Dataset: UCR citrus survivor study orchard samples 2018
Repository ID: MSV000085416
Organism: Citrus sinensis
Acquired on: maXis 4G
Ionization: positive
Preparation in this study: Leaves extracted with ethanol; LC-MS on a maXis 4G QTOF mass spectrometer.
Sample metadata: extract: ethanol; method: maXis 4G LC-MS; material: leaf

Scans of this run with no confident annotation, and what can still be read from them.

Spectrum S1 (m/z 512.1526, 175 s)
512.1516:100 precursor
468.1637:21 C23H27NNaO8+ (loss of CO2)
281.0782:15 C15H14NaO4+
426.1542:10 C23H24NO7+ (loss of CH3NaO3)
509.1837:10
245.0775:9 C12H14NaO4+
242.1171:8 C15H16NO2+
282.0859:7 C15H15NaO4+•
243.1201:7 C10H20NaO5+
251.0660:6
264.0990:5 C15H15NNaO2+
205.0482:5
510.1820:5
188.0694:5
261.1337:4 C12H21O6+
161.0586:4
469.1599:4
427.1593:4
202.0867:3 C12H12NO2+
145.0486:3 C6H9O4+
244.0992:3
220.0929:3
259.0970:3 C15H15O4+
299.0969:3 C10H19O10+
246.0855:3 C12H15NaO4+•
127.0395:3 C6H7O3+
289.0560:3 C11H13O9+
260.1265:3 C13H19NNaO3+
-> Likely formula C24H27NO10 ([M+Na]+, ion C24H27NNaO10+). A better scan would help confirm this. Estimated probability 0.77.

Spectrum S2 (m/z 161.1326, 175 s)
161.1326:100 precursor
105.0697:22 C8H9+ (loss of C4H8)
119.0861:21 C9H11+ (loss of C3H6)
132.0940:8 C10H12+•
133.1008:7 C10H13+ (loss of C2H4)
107.0864:7 C8H11+ (loss of C4H6)
91.0516:6
106.0714:6
79.0545:5 C6H7+ (loss of C6H10)
85.0289:4
96.0910:4
103.0549:3 C8H7+ (loss of C4H10)
135.0877:3
159.1211:3
117.0728:3
99.0440:3
134.1031:3
81.0696:3 C6H9+ (loss of C6H8)
121.0999:2
157.1019:2
93.0699:2 C7H9+ (loss of C5H8)
131.0483:2
146.1110:2
-> The ion is C12H17+. A better scan would help confirm this. Estimated probability 0.98.

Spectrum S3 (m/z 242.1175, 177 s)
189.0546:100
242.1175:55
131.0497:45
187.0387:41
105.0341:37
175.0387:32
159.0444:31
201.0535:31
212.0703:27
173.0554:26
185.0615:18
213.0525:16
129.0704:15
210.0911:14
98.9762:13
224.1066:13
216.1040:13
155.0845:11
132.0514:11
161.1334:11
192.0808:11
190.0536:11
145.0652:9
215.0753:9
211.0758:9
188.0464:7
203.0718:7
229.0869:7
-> The ion is C15H16NO2+.

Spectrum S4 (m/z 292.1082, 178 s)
292.1085:100 precursor
157.0756:26 C10H9N2+
251.0683:13 C14H9N3O2+•
175.0500:11 C9H7N2O2+
142.0533:7 C9H6N2+•
252.0750:2
263.0774:2
277.0790:2
158.0752:1
205.0513:1
253.0807:1
260.0762:1
221.0480:1
131.0498:1
135.0297:1
269.0772:1
143.0622:1
290.1355:1
257.0800:1
228.0592:1
250.1177:1
274.1154:1
-> Ion formula probably C17H14N3O2+. Estimated probability 0.65.

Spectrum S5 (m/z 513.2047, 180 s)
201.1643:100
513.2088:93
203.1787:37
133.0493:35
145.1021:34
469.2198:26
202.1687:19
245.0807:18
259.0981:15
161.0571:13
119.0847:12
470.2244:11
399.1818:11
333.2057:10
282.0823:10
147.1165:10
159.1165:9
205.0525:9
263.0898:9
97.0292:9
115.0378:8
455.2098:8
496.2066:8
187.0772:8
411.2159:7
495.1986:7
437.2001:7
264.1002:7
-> Fragments with one fitting formula: 159.1165 C12H15+, 147.1165 C11H15+, 119.0847 C9H11+.

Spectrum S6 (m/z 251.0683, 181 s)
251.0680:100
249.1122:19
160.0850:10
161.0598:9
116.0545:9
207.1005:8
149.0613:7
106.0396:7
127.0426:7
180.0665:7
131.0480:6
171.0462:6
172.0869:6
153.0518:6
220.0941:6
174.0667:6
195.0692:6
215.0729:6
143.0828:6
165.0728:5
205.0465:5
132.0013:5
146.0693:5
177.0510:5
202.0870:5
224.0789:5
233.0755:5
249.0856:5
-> The ion is C14H12NaO3+. This ion alone may not settle the call.

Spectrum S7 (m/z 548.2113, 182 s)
224.1065:100 C15H14NO+
105.0333:45 C7H5O+
242.1167:35 C15H16NO2+
225.1104:22
545.1246:7
243.1199:7
546.1306:5
106.0373:5
207.0642:4 C11H11O4+
242.0834:4
-> Ion formula probably C27H34NO11+. This ion alone may not settle the call. Estimated probability 0.67.

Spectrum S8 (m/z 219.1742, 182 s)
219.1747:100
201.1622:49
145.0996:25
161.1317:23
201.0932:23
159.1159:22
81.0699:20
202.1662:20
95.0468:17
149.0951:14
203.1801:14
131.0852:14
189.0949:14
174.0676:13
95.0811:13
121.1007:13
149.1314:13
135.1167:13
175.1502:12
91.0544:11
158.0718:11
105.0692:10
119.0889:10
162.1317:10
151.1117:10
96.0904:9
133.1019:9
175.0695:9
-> The ion is C15H23O+.

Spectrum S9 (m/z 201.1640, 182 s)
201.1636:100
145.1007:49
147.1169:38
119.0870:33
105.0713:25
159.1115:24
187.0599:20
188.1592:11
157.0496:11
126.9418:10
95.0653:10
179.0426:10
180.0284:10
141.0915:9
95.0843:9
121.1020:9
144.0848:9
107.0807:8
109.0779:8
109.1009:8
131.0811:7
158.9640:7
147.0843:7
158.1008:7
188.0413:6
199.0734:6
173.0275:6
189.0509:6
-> The ion is C15H21+.

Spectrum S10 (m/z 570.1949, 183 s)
570.1945:100
347.0934:20 C12H20NaO10+
508.1907:15
509.1977:10
426.1493:7 C18H27NaO10+•
510.1727:7 C25H29NNaO9+ (loss of C2H4O2)
552.1862:7 C27H31NNaO10+ (loss of H2O)
285.1011:5
287.0737:5 C10H16NaO8+
207.0623:5 C9H12NaO4+
229.0847:5 C14H13O3+
243.1720:5 C15H24NaO+
165.0608:5
175.0368:5 C8H8NaO3+
189.0936:4
125.0586:4
247.0923:4
335.0937:4 C11H20NaO10+
345.2396:4
203.0481:4
133.1002:4 C10H13+
205.0507:4
128.0724:4
151.0401:4 C9H6NNa+•
147.0443:4 C9H7O2+
234.1075:4
264.0717:4 C9H14NO8+
107.0840:3
-> Ion formula probably C27H33NNaO11+. A better scan would help confirm this. Estimated probability 0.81.

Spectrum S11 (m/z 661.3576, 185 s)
133.1011:100 C10H13+
481.2943:87 C30H41O5+
661.3567:67 precursor
643.3489:63 C36H51O10+ (loss of H2O)
463.2835:62 C30H39O4+
644.3491:40
482.2998:38
119.0857:30 C9H11+
464.2872:29
417.2804:26 C29H37O2+
137.0945:26
159.1181:25
263.1278:21 C15H19O4+
211.1494:21
499.3053:20 C30H43O6+
229.1613:20
121.1002:20 C9H13+
173.1317:19 C13H17+
107.0859:19 C8H11+
189.1281:17 C13H17O+
409.2403:16
297.2204:16 C21H29O+
145.1018:14 C11H13+
217.1607:14
343.1957:14 C14H31O9+
185.1332:14 C14H17+
134.1048:13
161.0965:13 C11H13O+
-> Ion formula probably C36H53O11+. Estimated probability 0.82.

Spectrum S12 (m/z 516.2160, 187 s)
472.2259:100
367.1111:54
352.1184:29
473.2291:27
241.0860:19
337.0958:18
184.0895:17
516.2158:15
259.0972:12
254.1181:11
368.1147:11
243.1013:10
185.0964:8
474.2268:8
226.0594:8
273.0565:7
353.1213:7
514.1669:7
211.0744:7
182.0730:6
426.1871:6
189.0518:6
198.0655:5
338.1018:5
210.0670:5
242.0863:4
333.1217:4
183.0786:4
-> Formula candidates: C26H34N3O6S+, score 0.26. Neutral losses: CO2 to 472.2259.

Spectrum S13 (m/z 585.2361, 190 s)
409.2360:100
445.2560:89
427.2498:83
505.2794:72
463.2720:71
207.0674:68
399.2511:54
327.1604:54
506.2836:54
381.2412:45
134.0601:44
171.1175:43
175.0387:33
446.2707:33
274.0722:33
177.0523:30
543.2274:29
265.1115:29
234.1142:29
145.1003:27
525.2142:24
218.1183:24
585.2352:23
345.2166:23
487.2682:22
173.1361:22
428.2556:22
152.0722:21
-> Neutral losses: C2H4O2 to 525.2142, SO3 to 505.2794. Fragments with one fitting formula: 171.1175 C13H15+, 145.1003 C11H13+.

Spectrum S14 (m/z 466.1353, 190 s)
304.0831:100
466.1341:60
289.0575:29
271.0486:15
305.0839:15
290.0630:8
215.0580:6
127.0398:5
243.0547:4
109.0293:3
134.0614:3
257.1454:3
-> Ion formula probably C21H24NO11+. A better scan would help confirm this.

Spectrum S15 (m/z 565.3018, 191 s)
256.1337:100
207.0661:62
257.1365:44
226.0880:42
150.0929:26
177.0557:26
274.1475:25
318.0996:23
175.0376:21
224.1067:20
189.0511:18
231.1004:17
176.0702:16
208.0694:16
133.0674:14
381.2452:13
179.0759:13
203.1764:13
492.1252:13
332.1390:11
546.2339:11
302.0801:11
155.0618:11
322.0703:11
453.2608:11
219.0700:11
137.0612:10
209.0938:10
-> No annotation.

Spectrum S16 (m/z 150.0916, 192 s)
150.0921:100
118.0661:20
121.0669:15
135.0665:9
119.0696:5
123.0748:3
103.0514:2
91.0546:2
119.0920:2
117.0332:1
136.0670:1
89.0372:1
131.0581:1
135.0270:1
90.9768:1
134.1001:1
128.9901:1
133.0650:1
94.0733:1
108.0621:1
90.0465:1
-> Ion formula probably C9H12NO+. A better scan would help confirm this.

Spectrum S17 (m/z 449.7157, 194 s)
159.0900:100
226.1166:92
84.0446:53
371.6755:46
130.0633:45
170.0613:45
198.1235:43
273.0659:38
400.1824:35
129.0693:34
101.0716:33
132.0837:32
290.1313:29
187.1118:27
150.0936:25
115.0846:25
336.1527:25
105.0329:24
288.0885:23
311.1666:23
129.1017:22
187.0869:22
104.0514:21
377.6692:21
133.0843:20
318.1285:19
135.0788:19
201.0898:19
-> Fragments with one fitting formula: 129.0693 C10H9+, 101.0716 C4H9N2O+, 84.0446 C4H6NO+. Possible markers: 84.0446 (glutamate or glutamine fragment).

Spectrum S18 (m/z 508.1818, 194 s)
242.1175:100 C15H16NO2+
260.1287:31 C15H18NO3+
243.1213:16
210.0911:14 C14H12NO+
212.0699:10 C13H10NO2+
281.0795:8 C17H13O4+
261.1304:5
251.0682:4
188.0707:3
-> Likely formula C24H29NO11 ([M+H]+, ion C24H30NO11+). Likely class: Quinolines and derivatives. Estimated probability 0.89.

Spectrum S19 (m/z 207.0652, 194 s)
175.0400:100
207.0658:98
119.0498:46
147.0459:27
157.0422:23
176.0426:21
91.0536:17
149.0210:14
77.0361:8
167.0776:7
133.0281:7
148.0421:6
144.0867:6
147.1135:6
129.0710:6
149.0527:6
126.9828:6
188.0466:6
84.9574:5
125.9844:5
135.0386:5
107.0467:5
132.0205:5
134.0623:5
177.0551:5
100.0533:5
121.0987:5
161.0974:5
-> The ion is C11H11O4+. A better scan would help confirm this.
